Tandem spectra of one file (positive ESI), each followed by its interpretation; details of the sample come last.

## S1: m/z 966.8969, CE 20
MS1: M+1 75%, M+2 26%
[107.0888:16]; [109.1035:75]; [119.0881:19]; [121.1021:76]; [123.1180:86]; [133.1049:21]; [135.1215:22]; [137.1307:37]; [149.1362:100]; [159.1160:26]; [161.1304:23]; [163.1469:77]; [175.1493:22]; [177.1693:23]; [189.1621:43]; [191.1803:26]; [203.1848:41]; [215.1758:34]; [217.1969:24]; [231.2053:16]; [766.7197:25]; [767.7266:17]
Small ions: 123.1180 C9H15+. Formula: undetermined. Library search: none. Retention 635 s.

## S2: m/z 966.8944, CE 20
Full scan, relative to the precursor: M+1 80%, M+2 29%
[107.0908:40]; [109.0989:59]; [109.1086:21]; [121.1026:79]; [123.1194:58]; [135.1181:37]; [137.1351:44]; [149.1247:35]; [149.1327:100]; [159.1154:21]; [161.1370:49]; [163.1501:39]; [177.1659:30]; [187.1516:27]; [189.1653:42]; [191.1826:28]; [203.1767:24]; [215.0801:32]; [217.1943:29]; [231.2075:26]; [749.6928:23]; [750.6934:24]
Small ions: 135.1181 C10H15+. Formula: undetermined. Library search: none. Retention 637 s.

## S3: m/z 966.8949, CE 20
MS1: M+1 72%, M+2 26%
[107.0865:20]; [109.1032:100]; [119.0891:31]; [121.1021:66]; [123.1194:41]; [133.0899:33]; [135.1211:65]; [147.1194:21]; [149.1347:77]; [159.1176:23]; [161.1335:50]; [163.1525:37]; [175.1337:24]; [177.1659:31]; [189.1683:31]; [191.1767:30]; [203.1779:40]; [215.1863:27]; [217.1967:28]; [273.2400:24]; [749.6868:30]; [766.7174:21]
Small ions: 107.0865 C8H11+. Formula: undetermined. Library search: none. Retention 637 s.

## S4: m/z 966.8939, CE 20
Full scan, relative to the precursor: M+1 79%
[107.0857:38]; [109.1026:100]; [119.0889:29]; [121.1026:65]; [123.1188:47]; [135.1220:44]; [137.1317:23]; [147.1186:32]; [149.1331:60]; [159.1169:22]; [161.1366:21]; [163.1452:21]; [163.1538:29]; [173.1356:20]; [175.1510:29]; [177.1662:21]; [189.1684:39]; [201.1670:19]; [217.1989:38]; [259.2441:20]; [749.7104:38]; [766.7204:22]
Small ions: 163.1538 C6H19N4O+, 149.1331 C11H17+, 109.1026 C8H13+. Formula: undetermined. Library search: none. Retention 636 s.

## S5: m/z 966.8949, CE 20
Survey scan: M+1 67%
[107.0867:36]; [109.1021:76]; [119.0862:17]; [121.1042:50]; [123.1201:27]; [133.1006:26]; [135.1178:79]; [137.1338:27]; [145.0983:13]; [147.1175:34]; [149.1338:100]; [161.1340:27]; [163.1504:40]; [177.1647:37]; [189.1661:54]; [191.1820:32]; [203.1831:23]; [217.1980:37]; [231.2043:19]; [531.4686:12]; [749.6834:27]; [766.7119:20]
Small ions: 149.1338 C11H17+, 137.1338 C10H17+, 135.1178 C10H15+, 109.1021 C8H13+, 107.0867 C8H11+. Formula: undetermined. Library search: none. Retention 636 s.

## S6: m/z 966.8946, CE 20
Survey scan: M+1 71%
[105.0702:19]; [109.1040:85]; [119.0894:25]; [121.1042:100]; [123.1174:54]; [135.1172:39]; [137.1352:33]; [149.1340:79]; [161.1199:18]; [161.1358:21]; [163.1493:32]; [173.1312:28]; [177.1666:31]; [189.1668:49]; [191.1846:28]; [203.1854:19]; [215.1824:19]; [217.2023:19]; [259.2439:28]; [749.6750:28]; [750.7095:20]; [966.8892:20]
Small ions: 163.1493 C12H19+, 149.1340 C11H17+, 135.1172 C10H15+, 123.1174 C9H15+. Formula: undetermined. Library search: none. Retention 635 s.

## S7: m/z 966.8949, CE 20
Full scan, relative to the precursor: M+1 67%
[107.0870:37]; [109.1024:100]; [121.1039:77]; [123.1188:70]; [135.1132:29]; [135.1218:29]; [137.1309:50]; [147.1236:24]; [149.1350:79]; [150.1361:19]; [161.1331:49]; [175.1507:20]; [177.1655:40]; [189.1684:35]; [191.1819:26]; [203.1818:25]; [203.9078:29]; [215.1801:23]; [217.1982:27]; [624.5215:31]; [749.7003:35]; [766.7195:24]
Small ions: 161.1331 C12H17+, 147.1236 C5H15N4O+, 109.1024 C8H13+, 107.0870 C8H11+. Formula: undetermined. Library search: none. Retention 636 s.

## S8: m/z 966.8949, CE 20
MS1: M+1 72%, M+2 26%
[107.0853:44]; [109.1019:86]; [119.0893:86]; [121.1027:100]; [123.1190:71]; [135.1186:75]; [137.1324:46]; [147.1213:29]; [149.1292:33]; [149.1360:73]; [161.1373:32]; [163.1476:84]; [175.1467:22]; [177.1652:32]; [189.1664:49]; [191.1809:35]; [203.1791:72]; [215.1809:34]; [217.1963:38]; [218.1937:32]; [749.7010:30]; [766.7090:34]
Small ions: 135.1186 C10H15+, 109.1019 C8H13+. Formula: undetermined. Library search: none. Retention 637 s.

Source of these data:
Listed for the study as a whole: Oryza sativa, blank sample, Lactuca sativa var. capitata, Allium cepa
MS platform: Waters Xevo G2 Q-Tof
This injection: cultivar: Tsurunashiyakko; tissue: leaf, stem; growth med: soil (promix and vermiculite)
Dataset: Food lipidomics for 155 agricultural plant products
